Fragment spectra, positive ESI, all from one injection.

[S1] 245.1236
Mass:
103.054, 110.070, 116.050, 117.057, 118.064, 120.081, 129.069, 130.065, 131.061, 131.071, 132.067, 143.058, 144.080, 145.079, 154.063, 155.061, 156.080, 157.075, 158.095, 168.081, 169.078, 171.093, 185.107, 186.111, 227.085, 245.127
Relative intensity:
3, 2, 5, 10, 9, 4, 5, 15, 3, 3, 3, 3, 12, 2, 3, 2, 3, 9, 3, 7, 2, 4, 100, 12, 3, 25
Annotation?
Likely formula C14H16N2O2 ([M+H]+, ion C14H17N2O2+). (p = 0.78). Eluted at 225 s.
Structure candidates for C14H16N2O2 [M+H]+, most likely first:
  3-(3,5-dimethyl-1-phenylpyrazol-4-yl)propanoic acid, Cc1nn(-c2ccccc2)c(C)c1CCC(=O)O 0.15
  not listed 0.85

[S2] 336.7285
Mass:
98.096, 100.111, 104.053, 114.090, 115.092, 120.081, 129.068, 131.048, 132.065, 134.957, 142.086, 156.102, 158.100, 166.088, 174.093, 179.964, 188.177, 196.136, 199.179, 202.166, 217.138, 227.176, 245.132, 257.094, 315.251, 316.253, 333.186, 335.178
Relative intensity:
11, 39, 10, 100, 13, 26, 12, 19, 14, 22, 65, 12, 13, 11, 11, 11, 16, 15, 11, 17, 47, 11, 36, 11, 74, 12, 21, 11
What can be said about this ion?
Low-mass fragments fit 120.081 C8H10N+, 100.111 C6H14N+, 98.096 C6H12N+. Often a marker: 120.081 (phenylalanine immonium); isomers are possible. No formula scored well. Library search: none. Eluted at 280 s.

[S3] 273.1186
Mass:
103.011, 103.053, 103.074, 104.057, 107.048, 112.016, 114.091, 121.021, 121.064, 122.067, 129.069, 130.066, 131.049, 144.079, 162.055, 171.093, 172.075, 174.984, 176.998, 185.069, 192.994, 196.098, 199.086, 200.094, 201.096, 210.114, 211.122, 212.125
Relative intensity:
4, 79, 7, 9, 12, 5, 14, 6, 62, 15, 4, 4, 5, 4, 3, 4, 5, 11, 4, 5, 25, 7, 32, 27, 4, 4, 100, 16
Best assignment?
Ranked ion formulas (unconfirmed): C15H17N2O3+ (score 0.11, explains 82%). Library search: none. Eluted at 257 s.

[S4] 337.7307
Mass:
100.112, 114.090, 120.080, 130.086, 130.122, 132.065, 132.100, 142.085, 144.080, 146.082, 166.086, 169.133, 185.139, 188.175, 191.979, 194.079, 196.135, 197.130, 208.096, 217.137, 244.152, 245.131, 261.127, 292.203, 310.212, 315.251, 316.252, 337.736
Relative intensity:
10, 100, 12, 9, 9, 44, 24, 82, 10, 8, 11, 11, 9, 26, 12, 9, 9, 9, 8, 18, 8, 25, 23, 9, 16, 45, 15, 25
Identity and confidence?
Low-mass fragments fit 100.112 C6H14N+. No formula scored well. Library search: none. Eluted at 277 s.

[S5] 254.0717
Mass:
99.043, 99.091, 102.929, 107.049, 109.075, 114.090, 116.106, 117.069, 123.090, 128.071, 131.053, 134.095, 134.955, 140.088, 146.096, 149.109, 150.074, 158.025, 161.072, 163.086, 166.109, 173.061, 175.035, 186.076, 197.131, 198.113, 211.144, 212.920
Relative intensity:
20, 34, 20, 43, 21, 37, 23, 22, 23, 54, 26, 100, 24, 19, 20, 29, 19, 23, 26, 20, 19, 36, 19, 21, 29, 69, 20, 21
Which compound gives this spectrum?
Low-mass fragments fit 128.071 C6H10NO2+, 99.091 C5H11N2+. No formula scored well. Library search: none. Eluted at 99 s.

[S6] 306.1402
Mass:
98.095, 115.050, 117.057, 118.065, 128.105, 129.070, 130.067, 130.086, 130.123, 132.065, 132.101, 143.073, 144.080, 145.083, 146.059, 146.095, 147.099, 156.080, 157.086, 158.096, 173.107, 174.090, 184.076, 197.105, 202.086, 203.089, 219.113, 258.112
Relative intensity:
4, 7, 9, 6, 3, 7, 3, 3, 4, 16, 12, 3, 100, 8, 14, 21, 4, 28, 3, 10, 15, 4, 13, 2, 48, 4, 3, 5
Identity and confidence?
Ion formula probably C15H20N3O4+. (p = 0.56). Eluted at 238 s.
Structure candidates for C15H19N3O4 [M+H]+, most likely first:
  CC(c1c[nH]c2ccccc12)C(NC(=O)C(N)CO)C(=O)O (in silico) 0.12
  not listed 0.88

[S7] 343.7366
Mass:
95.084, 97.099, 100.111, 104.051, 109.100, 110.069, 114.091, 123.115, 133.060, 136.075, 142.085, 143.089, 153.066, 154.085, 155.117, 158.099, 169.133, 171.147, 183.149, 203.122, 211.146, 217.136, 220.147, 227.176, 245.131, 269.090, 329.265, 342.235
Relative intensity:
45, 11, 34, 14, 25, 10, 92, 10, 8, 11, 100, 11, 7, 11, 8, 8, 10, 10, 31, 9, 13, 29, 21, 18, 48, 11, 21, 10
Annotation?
Low-mass fragments fit 100.111 C6H14N+, 97.099 C7H13+. No formula scored well. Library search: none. Eluted at 292 s.

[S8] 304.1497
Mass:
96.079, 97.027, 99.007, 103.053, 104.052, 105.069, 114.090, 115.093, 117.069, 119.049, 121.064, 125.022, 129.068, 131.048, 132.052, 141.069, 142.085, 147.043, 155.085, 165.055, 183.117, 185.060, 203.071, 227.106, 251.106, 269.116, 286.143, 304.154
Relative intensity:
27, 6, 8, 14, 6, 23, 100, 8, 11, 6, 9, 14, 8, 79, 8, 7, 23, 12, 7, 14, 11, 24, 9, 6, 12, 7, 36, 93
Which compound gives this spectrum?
Ranked ion formulas (unconfirmed): C17H22NO4+ (score 0.30, explains 93%). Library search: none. Eluted at 278 s.

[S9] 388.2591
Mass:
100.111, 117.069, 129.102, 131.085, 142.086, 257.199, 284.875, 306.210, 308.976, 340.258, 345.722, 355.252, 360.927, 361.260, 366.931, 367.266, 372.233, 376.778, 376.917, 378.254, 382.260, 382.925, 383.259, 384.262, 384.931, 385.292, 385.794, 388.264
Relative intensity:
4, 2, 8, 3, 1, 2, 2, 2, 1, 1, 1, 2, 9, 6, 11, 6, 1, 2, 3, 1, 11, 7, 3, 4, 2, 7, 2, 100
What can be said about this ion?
Precursor loses CH4S to 340.258. Low-mass fragments fit 100.111 C6H14N+. No formula scored well. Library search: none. Eluted at 291 s.

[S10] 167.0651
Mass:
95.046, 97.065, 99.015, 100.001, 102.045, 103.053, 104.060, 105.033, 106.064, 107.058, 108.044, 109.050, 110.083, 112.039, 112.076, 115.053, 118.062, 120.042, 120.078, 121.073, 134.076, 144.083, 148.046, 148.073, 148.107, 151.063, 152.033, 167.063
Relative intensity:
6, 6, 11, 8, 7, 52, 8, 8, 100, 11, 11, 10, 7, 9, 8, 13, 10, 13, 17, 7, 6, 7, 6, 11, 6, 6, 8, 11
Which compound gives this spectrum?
No formula scored well. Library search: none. Eluted at 260 s.

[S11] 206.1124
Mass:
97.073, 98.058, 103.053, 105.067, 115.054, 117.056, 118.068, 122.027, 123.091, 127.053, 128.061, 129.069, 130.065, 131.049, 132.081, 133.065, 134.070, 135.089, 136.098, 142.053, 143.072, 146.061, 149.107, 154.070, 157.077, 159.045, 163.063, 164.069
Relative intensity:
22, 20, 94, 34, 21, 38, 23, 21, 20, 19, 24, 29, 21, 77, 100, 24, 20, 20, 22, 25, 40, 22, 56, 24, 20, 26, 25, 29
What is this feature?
No formula scored well. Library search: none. Eluted at 229 s.

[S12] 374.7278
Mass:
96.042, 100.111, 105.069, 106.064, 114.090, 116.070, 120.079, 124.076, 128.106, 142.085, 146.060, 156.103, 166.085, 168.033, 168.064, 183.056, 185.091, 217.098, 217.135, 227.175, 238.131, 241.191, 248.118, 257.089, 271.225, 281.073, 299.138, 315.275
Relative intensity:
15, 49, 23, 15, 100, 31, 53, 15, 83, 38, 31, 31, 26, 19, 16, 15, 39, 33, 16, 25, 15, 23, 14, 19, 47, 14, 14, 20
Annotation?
Low-mass fragments fit 116.070 C5H10NO2+, 100.111 C6H14N+. No formula scored well. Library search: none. Eluted at 272 s.

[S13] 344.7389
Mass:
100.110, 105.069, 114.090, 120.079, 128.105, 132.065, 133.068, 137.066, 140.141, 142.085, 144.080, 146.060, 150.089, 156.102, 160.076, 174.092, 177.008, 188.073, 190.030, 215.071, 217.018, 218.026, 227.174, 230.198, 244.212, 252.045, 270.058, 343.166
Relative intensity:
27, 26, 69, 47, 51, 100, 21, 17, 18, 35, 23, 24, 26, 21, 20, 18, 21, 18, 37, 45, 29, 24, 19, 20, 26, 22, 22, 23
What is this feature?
Low-mass fragments fit 140.141 C9H18N+, 100.110 C6H14N+. No formula scored well. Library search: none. Eluted at 272 s.

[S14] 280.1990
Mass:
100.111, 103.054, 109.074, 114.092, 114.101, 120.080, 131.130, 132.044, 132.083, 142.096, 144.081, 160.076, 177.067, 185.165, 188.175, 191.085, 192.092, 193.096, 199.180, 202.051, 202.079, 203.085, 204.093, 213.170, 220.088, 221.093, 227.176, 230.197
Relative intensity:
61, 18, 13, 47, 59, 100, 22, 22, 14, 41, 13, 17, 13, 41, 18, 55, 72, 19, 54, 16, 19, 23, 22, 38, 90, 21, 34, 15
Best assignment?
Low-mass fragments fit 131.130 C5H15N4+, 100.111 C6H14N+. No formula scored well. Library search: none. Eluted at 266 s.

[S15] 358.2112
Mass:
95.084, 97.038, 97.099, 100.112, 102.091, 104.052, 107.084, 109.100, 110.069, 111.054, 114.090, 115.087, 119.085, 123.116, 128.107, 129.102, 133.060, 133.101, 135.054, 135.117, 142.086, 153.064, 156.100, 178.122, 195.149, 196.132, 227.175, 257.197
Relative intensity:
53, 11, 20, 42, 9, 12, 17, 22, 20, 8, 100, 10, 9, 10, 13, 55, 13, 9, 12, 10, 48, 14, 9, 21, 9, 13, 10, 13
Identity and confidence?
Low-mass fragments fit 115.087 C5H11N2O+, 100.112 C6H14N+, 97.099 C7H13+. Ranked ion formulas (unconfirmed): C20H28N3O3+ (score 0.27, explains 96%). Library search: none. Eluted at 301 s.

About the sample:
Sample origin: Photorhabdus or Xenorhabdus
Mass spectrometer: impact
Preparation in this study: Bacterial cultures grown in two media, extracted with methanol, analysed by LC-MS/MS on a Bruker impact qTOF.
Material: bacterial culture extract
Extract: methanol
Method: Bruker impact qTOF LC-MS/MS
Project: PhotoXeno Thai screen
